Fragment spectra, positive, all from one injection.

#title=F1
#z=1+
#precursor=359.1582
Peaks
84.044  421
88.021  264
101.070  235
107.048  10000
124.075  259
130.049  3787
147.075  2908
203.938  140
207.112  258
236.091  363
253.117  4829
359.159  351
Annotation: Ion C19H23N2O5+, likely [M+H]+ of C19H22N2O5; structure open. Likely class: Carboxylic acids and derivatives. Confidence 0.76. Retention 1.7 min.
Annotated peaks: 359.159 precursor | 253.117 C12H17N2O4+ | 147.075 C5H11N2O3+ | 130.049 C5H8NO3+ | 107.048 C7H7O+ | 84.044 C4H6NO+

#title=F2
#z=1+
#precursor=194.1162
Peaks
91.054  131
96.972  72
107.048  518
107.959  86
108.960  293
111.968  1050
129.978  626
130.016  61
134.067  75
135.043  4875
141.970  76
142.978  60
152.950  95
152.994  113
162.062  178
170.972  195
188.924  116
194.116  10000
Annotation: The ion is C11H16NO2+. A better scan would help confirm this. Confidence 0.98. Retention 1.8 min.
Annotated peaks: 194.116 precursor | 135.043 C8H7O2+ (loss of C3H9N) | 107.048 C7H7O+ (loss of C4H9NO)
Candidates for C11H16NO2 [M]+, with the chance of each: (4-carboxyphenyl)methyl-trimethylazanium, C[N+](C)(C)Cc1ccc(C(=O)O)cc1: 33% | other: 67%

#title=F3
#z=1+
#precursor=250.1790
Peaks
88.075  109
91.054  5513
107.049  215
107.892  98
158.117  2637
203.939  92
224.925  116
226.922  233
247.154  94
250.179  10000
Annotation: Ion C15H24NO2+, likely [M]+ of C15H24NO2; structure open. Likely class: Benzene and substituted derivatives. Confidence 0.90. Retention 1.8 min.
Annotated peaks: 250.179 precursor | 158.117 C8H16NO2+ (loss of C7H8) | 91.054 C7H7+
Candidates for C15H24NO2 [M]+, with the chance of each: C[N+](C)(CCCCCC(=O)O)Cc1ccccc1 (in silico): 23% | other: 77%

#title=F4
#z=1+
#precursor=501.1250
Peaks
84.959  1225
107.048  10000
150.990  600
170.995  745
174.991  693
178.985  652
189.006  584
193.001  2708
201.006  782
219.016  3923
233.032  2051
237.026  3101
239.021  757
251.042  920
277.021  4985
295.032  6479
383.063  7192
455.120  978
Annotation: Likely metal adduct ion. Confidence 0.53. Retention 1.8 min.

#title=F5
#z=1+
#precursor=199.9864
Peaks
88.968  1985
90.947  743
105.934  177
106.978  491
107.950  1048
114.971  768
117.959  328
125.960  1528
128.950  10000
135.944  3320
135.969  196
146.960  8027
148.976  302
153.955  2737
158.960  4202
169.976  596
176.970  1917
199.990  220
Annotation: Likely inorganic or metal-containing ion. Confidence 0.80. Retention 1.9 min.

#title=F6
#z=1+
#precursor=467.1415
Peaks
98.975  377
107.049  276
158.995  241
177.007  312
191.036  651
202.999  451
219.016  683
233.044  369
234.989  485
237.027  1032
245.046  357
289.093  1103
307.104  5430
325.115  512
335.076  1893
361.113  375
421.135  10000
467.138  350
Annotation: Likely metal adduct ion. Confidence 0.72. Retention 1.9 min.

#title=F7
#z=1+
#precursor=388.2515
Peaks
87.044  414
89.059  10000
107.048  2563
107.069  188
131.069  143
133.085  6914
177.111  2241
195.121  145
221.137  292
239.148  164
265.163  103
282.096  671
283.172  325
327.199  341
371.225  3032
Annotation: [M+NH4]+ of C16H34O9, probably Octaethylene glycol, OCCOCCOCCOCCOCCOCCOCCOCCO. Likely class: Organooxygen compounds. Confidence 0.90. Retention 1.9 min.
Annotated peaks: 371.225 C16H35O9+ (loss of NH3) | 177.111 C8H17O4+ (piece *CCOCCOCCOCCO) | 133.085 C6H13O3+ (piece *CCOCCOCCO) | 107.048 C7H7O+ | 89.059 C4H9O2+ (piece *CCOCCO) | 87.044 C4H7O2+
Candidates for C16H34O9 [M+NH4]+, with the chance of each: Octaethylene glycol, OCCOCCOCCOCCOCCOCCOCCOCCO: 90% | other: 10%

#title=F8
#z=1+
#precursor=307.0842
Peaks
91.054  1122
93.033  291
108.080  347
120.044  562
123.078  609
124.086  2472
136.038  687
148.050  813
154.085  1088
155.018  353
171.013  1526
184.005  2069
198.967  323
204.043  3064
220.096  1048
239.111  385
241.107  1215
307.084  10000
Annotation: [M+H]+ of C13H14N4O3S; best candidate, uncertain: Cc1cc(C)nc(NS(=O)(=O)c2ccc(NC=O)cc2)n1. Likely class: Benzene and substituted derivatives. Confidence 0.69. Retention 1.9 min.
Annotated peaks: 307.084 precursor | 241.107 C13H13N4O+ (loss of H2O2S) | 220.096 C12H14NO3+ (loss of CHN3S) | 204.043 C6H10N3O3S+ | 184.005 C7H6NO3S+ | 154.085 C8H12NO2+ | 148.050 C7H6N3O+ | 136.038 C7H6NO2+ | 124.086 C6H10N3+ | 123.078 C6H9N3+• | 120.044 C7H6NO+ | 108.080 C7H10N+ | 93.033 C6H5O+ | 91.054 C7H7+
Candidates for C13H14N4O3S [M+H]+, with the chance of each: Cc1cc(C)nc(NS(=O)(=O)c2ccc(NC=O)cc2)n1: 69% | other: 31%

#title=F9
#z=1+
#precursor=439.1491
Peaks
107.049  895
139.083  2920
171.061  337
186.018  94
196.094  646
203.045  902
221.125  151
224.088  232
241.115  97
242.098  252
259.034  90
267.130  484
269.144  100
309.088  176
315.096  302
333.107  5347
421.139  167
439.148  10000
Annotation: Ion C18H28N2NaO7S+, likely [M+Na]+ of C18H28N2O7S; structure open. Confidence 0.87. Retention 1.9 min.
Annotated peaks: 439.148 precursor | 333.107 C11H22N2NaO6S+ | 315.096 C11H20N2NaO5S+ | 267.130 C11H20N2NaO4+ | 224.088 C9H15NNaO4+ | 196.094 C8H15NNaO3+ | 171.061 C6H12NaO4+ | 139.083 C5H12N2NaO+ | 107.049 C7H7O+
Candidates for C18H28N2O7S [M+Na]+, with the chance of each: CC(C)(CO)C(O)C(=O)NCCC(=O)NCCS(=O)(=O)Cc1ccc(O)cc1 (in silico): 21% | other: 79%

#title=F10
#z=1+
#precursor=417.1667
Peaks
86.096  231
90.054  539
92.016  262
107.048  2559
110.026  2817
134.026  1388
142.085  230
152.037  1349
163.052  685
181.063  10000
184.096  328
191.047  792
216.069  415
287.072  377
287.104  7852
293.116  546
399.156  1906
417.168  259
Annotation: Ion C18H29N2O7S+, likely [M+H]+ of C18H28N2O7S; structure open. Another ion of the same compound would help confirm this. Confidence 0.81. Retention 2.0 min.
Annotated peaks: 417.168 precursor | 399.156 C18H27N2O6S+ (loss of H2O) | 293.116 C11H21N2O5S+ | 287.104 C12H19N2O4S+ | 152.037 C4H10NO3S+ | 134.026 C4H8NO2S+ | 110.026 C2H8NO2S+ | 107.048 C7H7O+ | 90.054 C3H8NO2+

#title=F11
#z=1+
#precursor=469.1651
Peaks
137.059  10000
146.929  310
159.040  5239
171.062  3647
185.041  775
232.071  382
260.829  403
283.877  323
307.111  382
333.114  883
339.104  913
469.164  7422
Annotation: Likely CCC(C)(O)C(O)C(=O)OCc1ccc(OC2OC(CO)C(O)C(O)C2O)c(OC)c1 or a close isomer (C20H30O11, [M+Na]+). Likely class: Organooxygen compounds. Confidence 0.75. Retention 2.0 min.
Annotated peaks: 469.164 precursor | 339.104 C16H19O8+ | 333.114 C12H22NaO9+ | 185.041 C6H10NaO5+ | 171.062 C6H12NaO4+ | 159.040 C8H8NaO2+ | 137.059 C8H9O2+
Candidates for C20H30O11 [M+Na]+, with the chance of each: CCC(C)(O)C(O)C(=O)OCc1ccc(OC2OC(CO)C(O)C(O)C2O)c(OC)c1: 23% | other: 77%

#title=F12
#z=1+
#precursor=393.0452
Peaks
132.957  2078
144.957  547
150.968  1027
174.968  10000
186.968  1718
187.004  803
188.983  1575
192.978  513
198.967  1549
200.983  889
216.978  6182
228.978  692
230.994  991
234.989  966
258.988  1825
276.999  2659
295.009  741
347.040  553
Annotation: Likely iron adduct ion: FeC13H21O10+. Confidence 0.82. Retention 2.0 min.

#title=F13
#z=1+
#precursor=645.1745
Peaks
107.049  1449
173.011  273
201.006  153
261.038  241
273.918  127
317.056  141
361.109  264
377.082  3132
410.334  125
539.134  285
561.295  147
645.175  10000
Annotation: Tentative composition C29H34NaO15+. Confidence 0.50. Retention 2.0 min.
Annotated peaks: 645.175 precursor | 539.134 C22H28NaO14+ | 377.082 C16H18NaO9+ | 361.109 C13H22NaO10+ | 261.038 C13H9O6+ | 107.049 C7H7O+

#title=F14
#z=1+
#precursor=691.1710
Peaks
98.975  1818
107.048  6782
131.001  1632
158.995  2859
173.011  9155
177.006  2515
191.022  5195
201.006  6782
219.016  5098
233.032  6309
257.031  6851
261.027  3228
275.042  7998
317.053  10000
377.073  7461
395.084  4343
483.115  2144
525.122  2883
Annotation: Low-mass fragments fit 107.048 C7H7O+. Retention 2.0 min.

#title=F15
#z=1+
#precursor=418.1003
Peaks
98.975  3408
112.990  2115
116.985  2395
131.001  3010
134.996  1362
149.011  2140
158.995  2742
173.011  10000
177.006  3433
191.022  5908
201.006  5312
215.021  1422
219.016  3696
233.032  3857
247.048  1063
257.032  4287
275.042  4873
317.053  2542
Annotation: Likely metal adduct ion. Confidence 0.82. Retention 2.0 min.

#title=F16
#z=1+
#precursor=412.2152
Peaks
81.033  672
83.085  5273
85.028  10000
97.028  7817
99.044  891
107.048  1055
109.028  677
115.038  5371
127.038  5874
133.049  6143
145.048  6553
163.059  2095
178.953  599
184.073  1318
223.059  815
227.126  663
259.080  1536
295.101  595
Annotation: Likely 3-Hexenylvicianoside, CCC=CCCOC1OC(COC2OCC(O)C(O)C2O)C(O)C(O)C1O or a close isomer (C17H30O10, [M+NH4]+). Confidence 0.74. Retention 2.2 min.
Annotated peaks: 295.101 C11H19O9+ | 223.059 C11H11O5+ | 163.059 C6H11O5+ | 145.048 C6H9O4+ | 133.049 C5H9O4+ | 127.038 C6H7O3+ | 115.038 C5H7O3+ | 109.028 C6H5O2+ | 107.048 C7H7O+ | 99.044 C5H7O2+ | 97.028 C5H5O2+ | 85.028 C4H5O2+ | 83.085 C6H11+ | 81.033 C5H5O+
Candidates for C17H30O10 [M+NH4]+, with the chance of each: 3-Hexenylvicianoside, CCC=CCCOC1OC(COC2OCC(O)C(O)C2O)C(O)C(O)C1O: 40% | CCC=CCCOC1OC(COC2OC(CO)C(O)C2O)C(O)C(O)C1O: 9% | CCC=CCCOC1OC(COC2OCC(O)(CO)C2O)C(O)C(O)C1O: 4% | other: 47%

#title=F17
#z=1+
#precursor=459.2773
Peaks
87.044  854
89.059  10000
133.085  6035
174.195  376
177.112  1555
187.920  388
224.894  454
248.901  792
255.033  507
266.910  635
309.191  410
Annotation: [M+H]+ of C20H42O11, probably decaethylene glycol, OCCOCCOCCOCCOCCOCCOCCOCCOCCOCCO. Likely class: Organooxygen compounds. Confidence 0.90. Retention 2.2 min.
Annotated peaks: 177.112 C8H17O4+ (piece *CCOCCOCCOCCO) | 133.085 C6H13O3+ (piece *CCOCCOCCO) | 89.059 C4H9O2+ (piece *CCOCCO) | 87.044 C4H7O2+
Candidates for C20H42O11 [M+H]+, with the chance of each: decaethylene glycol, OCCOCCOCCOCCOCCOCCOCCOCCOCCOCCO: 90% | other: 10%

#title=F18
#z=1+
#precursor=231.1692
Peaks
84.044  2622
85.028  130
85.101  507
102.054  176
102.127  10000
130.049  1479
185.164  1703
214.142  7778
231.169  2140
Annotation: [M+H]+ of C11H22N2O3; best candidate, uncertain: 2-amino-5-(hexylamino)-5-oxopentanoic acid, CCCCCCNC(=O)CCC(N)C(=O)O. Confidence 0.56. Retention 2.2 min.
Annotated peaks: 231.169 precursor | 214.142 C11H20NO3+ (loss of NH3) | 185.164 C10H21N2O+ (loss of CH2O2) | 130.049 C5H8NO3+ | 102.127 C6H16N+ | 85.101 C6H13+ | 84.044 C4H6NO+
Candidates for C11H22N2O3 [M+H]+, with the chance of each: 2-amino-5-(hexylamino)-5-oxopentanoic acid, CCCCCCNC(=O)CCC(N)C(=O)O: 56% | other: 44%

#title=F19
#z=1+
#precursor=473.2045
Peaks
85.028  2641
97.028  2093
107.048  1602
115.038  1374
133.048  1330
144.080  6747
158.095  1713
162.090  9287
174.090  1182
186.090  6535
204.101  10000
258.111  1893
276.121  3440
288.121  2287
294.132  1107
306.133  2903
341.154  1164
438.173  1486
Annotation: Formula candidates: C28H29N2O5+ (90% of fragment height). The first would be C28H28N2O5 as [M+H]+. Under C28H29N2O5+: assigned ions: 306.133 C16H20NO5+, 294.132 C15H20NO5+, 288.121 C16H18NO4+, 276.121 C15H18NO4+, 258.111 C15H16NO3+, 204.101 C12H14NO2+, 186.090 C12H12NO+, 174.090 C11H12NO+, 162.090 C10H12NO+, 158.095 C11H12N+, 144.080 C10H10N+, 133.048 C5H9O4+, 115.038 C5H7O3+, 107.048 C7H7O+, 97.028 C5H5O2+, 85.028 C4H5O2+. Retention 2.2 min.

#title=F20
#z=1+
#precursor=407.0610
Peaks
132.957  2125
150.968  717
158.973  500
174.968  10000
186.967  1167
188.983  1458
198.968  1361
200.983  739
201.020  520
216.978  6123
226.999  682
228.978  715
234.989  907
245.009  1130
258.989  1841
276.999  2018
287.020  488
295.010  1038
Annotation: Likely inorganic or metal-containing ion. Confidence 0.80. Retention 2.3 min.

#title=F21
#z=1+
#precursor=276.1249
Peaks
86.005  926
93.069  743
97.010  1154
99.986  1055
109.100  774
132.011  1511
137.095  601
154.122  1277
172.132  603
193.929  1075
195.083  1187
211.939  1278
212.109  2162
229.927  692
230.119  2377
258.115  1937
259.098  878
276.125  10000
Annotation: [M+H]+ of C12H21NO4S; best candidate, uncertain: 2-(7-carboxyheptyl)-1,3-thiazolidine-4-carboxylic acid, O=C(O)CCCCCCCC1NC(C(=O)O)CS1. Likely class: Carboxylic acids and derivatives. Confidence 0.50. Retention 2.3 min.
Annotated peaks: 276.125 precursor | 259.098 C12H19O4S+ (loss of NH3) | 258.115 C12H20NO3S+ (loss of H2O) | 230.119 C11H20NO2S+ (loss of CH2O2) | 212.109 C11H18NOS+ (loss of CH2O2 + H2O) | 195.083 C11H15OS+ (loss of CH7NO3) | 172.132 C9H18NO2+ | 154.122 C9H16NO+ | 137.095 C9H13O+ | 132.011 C4H6NO2S+ | 109.100 C8H13+ | 97.010 C5H5S+ | 93.069 C7H9+ | 86.005 C3H4NS+
Candidates for C12H21NO4S [M+H]+, with the chance of each: 2-(7-carboxyheptyl)-1,3-thiazolidine-4-carboxylic acid, O=C(O)CCCCCCCC1NC(C(=O)O)CS1: 50% | other: 50%

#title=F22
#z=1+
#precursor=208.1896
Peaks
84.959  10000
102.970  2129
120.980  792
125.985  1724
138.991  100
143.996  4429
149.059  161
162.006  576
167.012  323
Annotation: Tentative composition C10H26NO3+. This spectrum alone may not be enough to confirm it. Some main peaks are unassigned, so the spectrum may be mixed. Retention 2.3 min.

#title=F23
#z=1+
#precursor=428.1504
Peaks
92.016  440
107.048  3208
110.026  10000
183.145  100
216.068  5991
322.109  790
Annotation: Formula candidates: C23H26NO5S+ (97% of fragment height). The first would be C23H25NO5S as [M+H]+. Under C23H26NO5S+: peaks explained: 322.109 C16H20NO4S+, 216.068 C9H14NO3S+, 110.026 C2H8NO2S+, 107.048 C7H7O+, 92.016 C2H6NOS+. Retention 2.3 min.

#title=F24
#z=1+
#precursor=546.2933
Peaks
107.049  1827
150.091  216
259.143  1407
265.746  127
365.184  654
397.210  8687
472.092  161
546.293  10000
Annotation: Formula candidates: C32H40N3O5+ (90% of fragment height). Low-mass fragments fit 107.049 C7H7O+. Retention 2.4 min.

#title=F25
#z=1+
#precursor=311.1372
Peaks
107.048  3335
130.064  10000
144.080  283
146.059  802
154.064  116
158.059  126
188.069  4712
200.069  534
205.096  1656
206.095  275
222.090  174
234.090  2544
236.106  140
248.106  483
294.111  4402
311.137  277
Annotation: [M+H]+ of C18H18N2O3; a weak lead is O=C(O)C(Cc1c[nH]c2ccccc12)NCc1ccc(O)cc1 or something close to it. Confidence 0.52. Retention 2.4 min.
Annotated peaks: 311.137 precursor | 294.111 C18H16NO3+ (loss of NH3) | 248.106 C17H14NO+ (loss of CH5NO2) | 234.090 C16H12NO+ (loss of C2H7NO2) | 205.096 C11H13N2O2+ | 200.069 C12H10NO2+ | 188.069 C11H10NO2+ | 146.059 C9H8NO+ | 130.064 C9H8N+ | 107.048 C7H7O+
Candidates for C18H18N2O3 [M+H]+, with the chance of each: O=C(O)C(Cc1c[nH]c2ccccc12)NCc1ccc(O)cc1: 31% | other: 69%

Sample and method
Organism or sample type: Cucumis melo
Acquired on: Q Exactive
Study design: Melon seeds were treated with Bacillus subtilis or purified extracellular matrix components (TasA, fengycin) and the metabolome of the resulting radicles was profiled by untargeted LC-MS/MS. The design compares treated radicles with water-treated controls.
Treatment: TasA
Material: seed radicle
Project: Bacterized roots 3 (missing samples)
Tags: roots, non-targeted metabolomics, roote-microbe-interaction
